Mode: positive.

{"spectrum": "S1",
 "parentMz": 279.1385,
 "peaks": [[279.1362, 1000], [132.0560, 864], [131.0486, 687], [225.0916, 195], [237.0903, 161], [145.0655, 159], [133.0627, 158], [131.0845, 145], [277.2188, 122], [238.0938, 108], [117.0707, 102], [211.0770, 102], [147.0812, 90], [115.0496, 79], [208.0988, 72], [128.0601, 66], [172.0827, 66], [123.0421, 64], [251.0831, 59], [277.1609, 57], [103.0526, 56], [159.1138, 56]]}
Ion formula probably C19H19O2+. Confidence 0.80. RT = 264 s.
Annotated peaks: 131.0486 C9H7O+ | 131.0845 C10H11+ | 132.0560 C9H8O+• | 225.0916 C15H13O2+ | 237.0903 C16H13O2+ | 279.1362 precursor
Candidates for C19H18O2 [M+H]+, with the chance of each: 3-(4-methoxyphenyl)-5-phenylcyclohex-2-en-1-one, COc1ccc(C2=CC(=O)CC(c3ccccc3)C2)cc1 14% | 1,7-diphenylhept-1-ene-3,5-dione, O=C(C=Cc1ccccc1)CC(=O)CCc1ccccc1 4% | 1-(4-methoxy-3-prop-1-enylphenyl)-3-phenylprop-2-en-1-one, CC=Cc1cc(C(=O)C=Cc2ccccc2)ccc1OC 3% | other 79%

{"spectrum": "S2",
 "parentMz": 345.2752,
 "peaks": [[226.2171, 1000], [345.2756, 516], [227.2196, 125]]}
[M+H]+ of C18H36N2O4; probably CCCCCCCCCCCC(=O)NCCN(CCO)CC(=O)O or a near isomer. Confidence 0.70. RT = 265 s.
Annotated peaks: 226.2171 C14H28NO+ | 345.2756 precursor
Candidates for C18H36N2O4 [M+H]+, with the chance of each: CCCCCCCCCCCC(=O)NCCN(CCO)CC(=O)O 70% | other 30%

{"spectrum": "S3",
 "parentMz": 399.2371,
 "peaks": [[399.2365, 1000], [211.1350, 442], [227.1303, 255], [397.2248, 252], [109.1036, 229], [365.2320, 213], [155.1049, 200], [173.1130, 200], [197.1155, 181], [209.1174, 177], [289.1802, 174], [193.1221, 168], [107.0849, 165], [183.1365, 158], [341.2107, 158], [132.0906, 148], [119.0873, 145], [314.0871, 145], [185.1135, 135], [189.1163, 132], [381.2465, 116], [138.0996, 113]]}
Ion formula probably C21H35O7+. A better scan would help confirm this. RT = 264 s
